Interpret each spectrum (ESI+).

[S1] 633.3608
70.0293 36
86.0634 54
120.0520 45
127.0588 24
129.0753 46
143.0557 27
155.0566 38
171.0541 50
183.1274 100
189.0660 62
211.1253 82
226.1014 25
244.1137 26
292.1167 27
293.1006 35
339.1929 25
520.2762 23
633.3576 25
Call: Formula: undetermined. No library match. Elutes at 2.9 min.

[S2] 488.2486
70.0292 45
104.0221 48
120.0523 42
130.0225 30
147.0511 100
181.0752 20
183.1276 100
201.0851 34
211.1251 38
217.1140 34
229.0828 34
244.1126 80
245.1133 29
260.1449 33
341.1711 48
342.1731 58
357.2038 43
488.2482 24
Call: Small ions: 70.0292 C3H4NO+. Formula: undetermined. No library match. Elutes at 2.2 min.

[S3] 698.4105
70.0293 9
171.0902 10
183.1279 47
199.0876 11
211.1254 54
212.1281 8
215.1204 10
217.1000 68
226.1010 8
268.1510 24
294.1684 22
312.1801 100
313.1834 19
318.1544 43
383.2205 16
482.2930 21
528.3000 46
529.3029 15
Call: Small ions: 70.0293 C3H4NO+. Formula: undetermined. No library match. Elutes at 2.7 min.

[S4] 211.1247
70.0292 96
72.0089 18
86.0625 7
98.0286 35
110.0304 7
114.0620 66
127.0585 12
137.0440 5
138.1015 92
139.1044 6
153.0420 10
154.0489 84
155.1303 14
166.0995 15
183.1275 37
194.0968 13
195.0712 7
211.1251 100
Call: Precursor loses NH3 to 194.0968. Formula: undetermined. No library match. Elutes at 2.7 min.

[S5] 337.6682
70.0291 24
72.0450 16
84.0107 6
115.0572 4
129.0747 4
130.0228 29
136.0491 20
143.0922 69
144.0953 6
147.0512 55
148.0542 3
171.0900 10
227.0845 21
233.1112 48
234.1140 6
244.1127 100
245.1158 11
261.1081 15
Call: Small ions: 70.0291 C3H4NO+. Formula: undetermined. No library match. Elutes at 2.5 min.

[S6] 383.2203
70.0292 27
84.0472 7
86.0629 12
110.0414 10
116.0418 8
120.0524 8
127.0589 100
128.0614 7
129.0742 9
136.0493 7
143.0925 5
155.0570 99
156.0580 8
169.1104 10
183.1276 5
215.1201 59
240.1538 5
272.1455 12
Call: Small ions: 143.0925 C5H11N4O+, 70.0292 C3H4NO+. Formula: undetermined. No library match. Elutes at 2.6 min.

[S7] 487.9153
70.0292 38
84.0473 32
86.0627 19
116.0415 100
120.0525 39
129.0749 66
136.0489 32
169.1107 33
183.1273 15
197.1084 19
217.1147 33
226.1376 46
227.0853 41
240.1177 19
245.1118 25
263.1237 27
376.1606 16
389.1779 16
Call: Small ions: 70.0292 C3H4NO+. Formula: undetermined. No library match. Elutes at 3.0 min.

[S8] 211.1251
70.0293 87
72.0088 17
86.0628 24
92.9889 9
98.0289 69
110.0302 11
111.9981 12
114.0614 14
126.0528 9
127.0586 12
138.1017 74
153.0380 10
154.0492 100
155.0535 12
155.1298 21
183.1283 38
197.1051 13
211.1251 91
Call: Formula: undetermined. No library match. Elutes at 4.0 min.

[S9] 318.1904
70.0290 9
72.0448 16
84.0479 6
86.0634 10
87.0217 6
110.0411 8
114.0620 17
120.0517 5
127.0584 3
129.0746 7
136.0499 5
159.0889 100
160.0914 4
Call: Small ions: 72.0448 C3H6NO+, 70.0290 C3H4NO+. Formula: undetermined. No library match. Elutes at 2.3 min.

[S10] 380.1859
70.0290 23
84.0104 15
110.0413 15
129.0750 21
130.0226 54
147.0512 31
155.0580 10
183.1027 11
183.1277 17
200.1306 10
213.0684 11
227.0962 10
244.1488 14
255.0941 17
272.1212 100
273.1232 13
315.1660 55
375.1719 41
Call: Small ions: 70.0290 C3H4NO+. Formula: undetermined. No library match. Elutes at 2.4 min.

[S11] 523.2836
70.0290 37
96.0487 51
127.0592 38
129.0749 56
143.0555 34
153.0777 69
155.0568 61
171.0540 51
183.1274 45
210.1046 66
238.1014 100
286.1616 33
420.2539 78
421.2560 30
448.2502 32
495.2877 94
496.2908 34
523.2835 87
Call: Precursor loses CO to 495.2877, C2H5NO2 to 448.2502. Small ions: 70.0290 C3H4NO+. Formula: undetermined. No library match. Elutes at 2.3 min.

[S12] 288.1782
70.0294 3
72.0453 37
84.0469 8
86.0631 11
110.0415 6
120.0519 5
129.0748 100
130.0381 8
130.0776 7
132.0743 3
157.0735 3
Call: Probably not a sample metabolite as such: magnesium adduct ion, MgC13H28O5+. Confidence 0.64. Elutes at 2.3 min.

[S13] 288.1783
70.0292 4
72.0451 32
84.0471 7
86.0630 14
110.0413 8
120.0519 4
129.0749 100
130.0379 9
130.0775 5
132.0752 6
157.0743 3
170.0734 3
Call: Probably not a sample metabolite as such: magnesium adduct ion, MgC13H28O5+. Confidence 0.64. Elutes at 2.2 min.

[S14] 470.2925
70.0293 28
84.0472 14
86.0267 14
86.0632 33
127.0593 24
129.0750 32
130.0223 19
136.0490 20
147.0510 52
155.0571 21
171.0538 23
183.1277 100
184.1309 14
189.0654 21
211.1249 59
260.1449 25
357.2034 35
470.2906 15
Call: Small ions: 70.0293 C3H4NO+. Formula: undetermined. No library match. Elutes at 2.5 min.

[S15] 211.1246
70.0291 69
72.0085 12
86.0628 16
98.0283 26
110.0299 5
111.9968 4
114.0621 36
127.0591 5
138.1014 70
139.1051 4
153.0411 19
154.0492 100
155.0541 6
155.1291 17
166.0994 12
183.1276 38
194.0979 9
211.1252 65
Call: Formula: undetermined. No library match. Elutes at 2.7 min.

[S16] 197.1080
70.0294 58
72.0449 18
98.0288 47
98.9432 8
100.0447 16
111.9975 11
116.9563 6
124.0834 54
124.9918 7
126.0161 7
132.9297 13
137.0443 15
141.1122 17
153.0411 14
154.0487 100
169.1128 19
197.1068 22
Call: Precursor loses CO to 169.1128. Formula: undetermined. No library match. Elutes at 4.0 min.

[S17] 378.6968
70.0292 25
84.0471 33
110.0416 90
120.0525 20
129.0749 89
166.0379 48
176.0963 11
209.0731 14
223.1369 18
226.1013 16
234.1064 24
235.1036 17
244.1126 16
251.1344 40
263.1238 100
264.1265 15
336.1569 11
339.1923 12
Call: Small ions: 70.0292 C3H4NO+. Formula: undetermined. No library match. Elutes at 2.6 min.

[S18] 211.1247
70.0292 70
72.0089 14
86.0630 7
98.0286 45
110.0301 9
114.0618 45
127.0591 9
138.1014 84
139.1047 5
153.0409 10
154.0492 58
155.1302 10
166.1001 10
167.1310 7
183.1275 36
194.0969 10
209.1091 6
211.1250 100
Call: Precursor loses NH3 to 194.0969. Formula: undetermined. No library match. Elutes at 2.7 min.

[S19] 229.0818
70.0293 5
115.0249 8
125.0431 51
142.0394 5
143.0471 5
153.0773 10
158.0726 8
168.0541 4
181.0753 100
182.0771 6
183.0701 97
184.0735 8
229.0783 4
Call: Small ions: 153.0773 C6H9N4O+, 70.0293 C3H4NO+. Formula: undetermined. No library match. Elutes at 2.3 min.

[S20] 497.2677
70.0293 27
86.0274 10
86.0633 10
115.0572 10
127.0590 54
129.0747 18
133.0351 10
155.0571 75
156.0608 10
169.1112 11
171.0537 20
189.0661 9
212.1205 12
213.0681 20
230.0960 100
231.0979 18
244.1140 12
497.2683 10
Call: Small ions: 70.0293 C3H4NO+. Formula: undetermined. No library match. Elutes at 2.2 min.

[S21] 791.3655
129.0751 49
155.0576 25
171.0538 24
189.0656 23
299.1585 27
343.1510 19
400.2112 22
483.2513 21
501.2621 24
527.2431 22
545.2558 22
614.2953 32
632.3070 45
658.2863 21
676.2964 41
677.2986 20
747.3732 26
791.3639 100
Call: Precursor loses CO2 to 747.3732. Formula: undetermined. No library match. Elutes at 2.4 min.

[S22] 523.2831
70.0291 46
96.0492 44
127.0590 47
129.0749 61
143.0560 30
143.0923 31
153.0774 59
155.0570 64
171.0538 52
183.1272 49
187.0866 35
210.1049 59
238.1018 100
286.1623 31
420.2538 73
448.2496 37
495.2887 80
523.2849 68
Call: Precursor loses C2H5NO2 to 448.2496. Small ions: 153.0774 C6H9N4O+, 143.0923 C5H11N4O+, 70.0291 C3H4NO+. Formula: undetermined. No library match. Elutes at 2.4 min.

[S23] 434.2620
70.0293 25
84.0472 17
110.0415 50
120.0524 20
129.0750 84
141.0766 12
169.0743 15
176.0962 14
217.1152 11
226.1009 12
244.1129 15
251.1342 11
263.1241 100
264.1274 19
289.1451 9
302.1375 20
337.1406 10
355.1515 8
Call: Small ions: 141.0766 C5H9N4O+, 70.0293 C3H4NO+. Formula: undetermined. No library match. Elutes at 2.7 min.

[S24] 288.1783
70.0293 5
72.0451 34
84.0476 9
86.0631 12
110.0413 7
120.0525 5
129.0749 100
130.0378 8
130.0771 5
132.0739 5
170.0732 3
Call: Probably not a sample metabolite as such: magnesium adduct ion, MgC13H28O5+. Confidence 0.64. Elutes at 2.2 min.

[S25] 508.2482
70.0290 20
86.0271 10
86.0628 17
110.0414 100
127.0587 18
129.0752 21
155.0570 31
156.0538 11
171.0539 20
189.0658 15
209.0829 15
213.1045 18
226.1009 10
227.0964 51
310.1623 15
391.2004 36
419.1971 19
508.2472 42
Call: Small ions: 70.0290 C3H4NO+. Formula: undetermined. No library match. Elutes at 2.2 min.

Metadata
Organism or sample type: Staphylococcus sp.
Mass spectrometer: impact HD
Preparation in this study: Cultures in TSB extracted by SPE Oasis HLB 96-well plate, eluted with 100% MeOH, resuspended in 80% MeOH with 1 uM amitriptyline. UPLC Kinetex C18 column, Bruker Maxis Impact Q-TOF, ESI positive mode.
Setting: human skin isolate
Extract: SPE HLB, 100% MeOH elution
Material: culture extract of skin isolate
Medium: TSB
Data set: Human Skin Microbiome Isolates
